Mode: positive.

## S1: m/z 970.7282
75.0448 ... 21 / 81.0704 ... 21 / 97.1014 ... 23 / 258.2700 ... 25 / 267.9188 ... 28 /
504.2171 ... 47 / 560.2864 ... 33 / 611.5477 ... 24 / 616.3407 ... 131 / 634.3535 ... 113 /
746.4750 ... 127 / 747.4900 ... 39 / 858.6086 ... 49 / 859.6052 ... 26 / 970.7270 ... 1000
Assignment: Fragments with one fitting formula: 97.1014 C7H13+, 81.0704 C6H9+. RT 5.4 min.

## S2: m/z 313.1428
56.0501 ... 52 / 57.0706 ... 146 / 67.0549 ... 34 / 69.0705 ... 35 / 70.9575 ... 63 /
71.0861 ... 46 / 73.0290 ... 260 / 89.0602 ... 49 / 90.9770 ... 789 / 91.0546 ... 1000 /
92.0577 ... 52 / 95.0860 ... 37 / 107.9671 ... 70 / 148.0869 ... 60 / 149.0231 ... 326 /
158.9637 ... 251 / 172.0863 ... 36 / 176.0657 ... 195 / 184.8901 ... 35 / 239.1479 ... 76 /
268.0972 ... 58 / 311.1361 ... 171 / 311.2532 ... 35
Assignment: Tentatively Benzyl butyl phthalate, CCCCOC(=O)c1ccccc1C(=O)OCc1ccccc1 or a related isomer (C19H20O4, [M+H]+). A better scan would help confirm this. Confidence 0.67. RT 5.4 min.
Annotated peaks: 57.0706 C4H9+ | 71.0861 C5H11+ | 73.0290 C3H5O2+ | 91.0546 C7H7+ | 149.0231 C8H5O3+ (loss of C11H16O)
Chance of each structure for C19H20O4 [M+H]+: Benzyl butyl phthalate, CCCCOC(=O)c1ccccc1C(=O)OCc1ccccc1 (0.32) | not listed (0.68)

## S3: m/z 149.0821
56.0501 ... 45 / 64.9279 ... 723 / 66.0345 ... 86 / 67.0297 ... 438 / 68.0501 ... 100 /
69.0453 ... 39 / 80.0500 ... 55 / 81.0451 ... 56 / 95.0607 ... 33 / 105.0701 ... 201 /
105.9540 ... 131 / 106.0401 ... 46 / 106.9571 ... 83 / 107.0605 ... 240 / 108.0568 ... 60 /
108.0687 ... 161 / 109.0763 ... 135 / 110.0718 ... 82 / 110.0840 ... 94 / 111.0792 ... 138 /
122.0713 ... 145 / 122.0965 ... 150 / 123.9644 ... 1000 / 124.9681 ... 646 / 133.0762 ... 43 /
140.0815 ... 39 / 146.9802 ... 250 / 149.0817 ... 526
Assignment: Best ion formula, uncertain: C7H9N4+. Much of the strong signal is not assigned to this ion. RT 5.4 min.

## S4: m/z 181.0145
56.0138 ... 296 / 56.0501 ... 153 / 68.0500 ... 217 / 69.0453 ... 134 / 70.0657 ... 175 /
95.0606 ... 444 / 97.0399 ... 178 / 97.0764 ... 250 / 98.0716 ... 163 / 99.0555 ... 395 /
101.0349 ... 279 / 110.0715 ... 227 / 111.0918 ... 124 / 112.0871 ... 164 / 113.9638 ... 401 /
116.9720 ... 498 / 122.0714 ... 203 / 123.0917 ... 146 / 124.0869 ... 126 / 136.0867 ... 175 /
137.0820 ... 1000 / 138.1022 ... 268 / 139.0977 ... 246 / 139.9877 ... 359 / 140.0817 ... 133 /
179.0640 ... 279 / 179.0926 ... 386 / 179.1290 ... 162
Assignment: Reads as inorganic or metal-containing ion. A better scan would help confirm this. Confidence 0.78. RT 5.4 min.

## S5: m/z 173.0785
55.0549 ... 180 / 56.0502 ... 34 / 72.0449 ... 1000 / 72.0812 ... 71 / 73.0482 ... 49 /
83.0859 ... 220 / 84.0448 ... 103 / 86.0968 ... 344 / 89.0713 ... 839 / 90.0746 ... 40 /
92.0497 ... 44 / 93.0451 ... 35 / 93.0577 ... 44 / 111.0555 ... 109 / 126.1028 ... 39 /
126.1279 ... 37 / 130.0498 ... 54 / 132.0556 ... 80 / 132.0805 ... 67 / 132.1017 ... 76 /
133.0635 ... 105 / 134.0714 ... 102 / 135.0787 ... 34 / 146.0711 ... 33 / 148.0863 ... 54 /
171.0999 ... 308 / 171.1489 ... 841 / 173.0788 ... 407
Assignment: Fragments with one fitting formula: 134.0714 C7H8N3+, 130.0498 C5H8NO3+, 111.0555 C5H7N2O+. RT 5.4 min.

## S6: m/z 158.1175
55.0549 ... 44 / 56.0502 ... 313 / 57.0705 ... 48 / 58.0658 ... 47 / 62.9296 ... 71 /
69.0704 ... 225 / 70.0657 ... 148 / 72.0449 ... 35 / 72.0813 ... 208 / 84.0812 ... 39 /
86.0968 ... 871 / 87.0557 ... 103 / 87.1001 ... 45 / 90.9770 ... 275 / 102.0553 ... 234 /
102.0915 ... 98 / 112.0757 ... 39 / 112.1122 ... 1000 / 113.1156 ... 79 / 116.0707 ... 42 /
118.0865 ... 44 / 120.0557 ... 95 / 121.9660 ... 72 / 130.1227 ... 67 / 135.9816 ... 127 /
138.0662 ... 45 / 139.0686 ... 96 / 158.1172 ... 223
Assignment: Ion C8H16NO2+, likely [M+H]+ of C8H15NO2; structure open. Confidence 0.84. RT 5.4 min.
Annotated peaks: 55.0549 C4H7+ (loss of C4H9NO2) | 56.0502 C3H6N+ (loss of C5H10O2) | 57.0705 C4H9+ (loss of C4H7NO2) | 58.0658 C3H8N+ (loss of C5H8O2) | 69.0704 C5H9+ (loss of C3H7NO2) | 70.0657 C4H8N+ (loss of C4H8O2) | 72.0813 C4H10N+ (loss of C4H6O2) | 86.0968 C5H12N+ (loss of C3H4O2) | 102.0553 C4H8NO2+ (loss of C4H8) | 102.0915 C5H12NO+ (loss of C3H4O) | 112.1122 C7H14N+ (loss of CH2O2) | 116.0707 C5H10NO2+ (loss of C3H6) | 118.0865 C5H12NO2+ (loss of C3H4) | 130.1227 C7H16NO+ (loss of CO) | 158.1172 precursor
Chance of each structure for C8H15NO2 [M+H]+: 2-(ethenylamino)-4-methylpentanoic acid, C=CNC(CC(C)C)C(=O)O (0.12) | 2-methyl-4-(2-methylpropyl)-1,3-oxazolidin-5-one, CC(C)CC1NC(C)OC1=O (0.04) | not listed (0.84)

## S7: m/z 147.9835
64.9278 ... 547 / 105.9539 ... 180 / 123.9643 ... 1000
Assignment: Reads as inorganic or metal-containing ion. Confidence 0.80. RT 5.5 min.

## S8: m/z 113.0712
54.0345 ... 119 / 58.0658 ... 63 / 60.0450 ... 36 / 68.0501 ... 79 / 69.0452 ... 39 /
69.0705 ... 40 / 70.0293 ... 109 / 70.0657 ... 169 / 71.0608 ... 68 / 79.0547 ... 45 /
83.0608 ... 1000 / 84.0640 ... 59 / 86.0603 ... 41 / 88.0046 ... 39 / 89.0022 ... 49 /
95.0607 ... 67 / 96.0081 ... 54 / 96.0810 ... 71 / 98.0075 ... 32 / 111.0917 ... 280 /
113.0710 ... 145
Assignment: Ion C5H9N2O+, likely [M+H]+ of C5H8N2O; structure open. Confidence 0.73. RT 5.5 min.
Annotated peaks: 54.0345 C3H4N+ (loss of C2H5NO) | 58.0658 C3H8N+ (loss of C2HNO) | 68.0501 C4H6N+ (loss of CH3NO) | 70.0293 C3H4NO+ (loss of C2H5N) | 70.0657 C4H8N+ (loss of HNCO) | 71.0608 C3H7N2+ (loss of C2H2O) | 83.0608 C4H7N2+ (loss of CH2O) | 86.0603 C4H8NO+ (loss of HCN) | 95.0607 C5H7N2+ (loss of H2O) | 113.0710 precursor
Chance of each structure for C5H8N2O [M+H]+: 2H-pyrimidin-1-ylmethanol, OCN1C=CC=NC1 (0.05) | 3-(2-oxoethylamino)propanenitrile, N#CCCNCC=O (0.05) | not listed (0.90)

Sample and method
Mass spectrometer: Q Exactive Plus
Method: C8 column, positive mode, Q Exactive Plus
Run type: pooled QC
Project: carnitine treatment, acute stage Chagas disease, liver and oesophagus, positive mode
